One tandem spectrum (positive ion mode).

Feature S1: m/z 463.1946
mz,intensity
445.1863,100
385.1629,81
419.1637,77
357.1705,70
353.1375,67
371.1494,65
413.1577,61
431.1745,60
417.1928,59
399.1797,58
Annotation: Tentative composition C24H31O9+. Retention 361 s.

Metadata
Source given for the study: environmental samples
MS platform: Q Exactive
Material: deep seawater dissolved organic matter
Setting: Station M, Pacific, deep water (>500 m)
Study: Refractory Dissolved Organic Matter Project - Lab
Keywords: dissolved organic matter
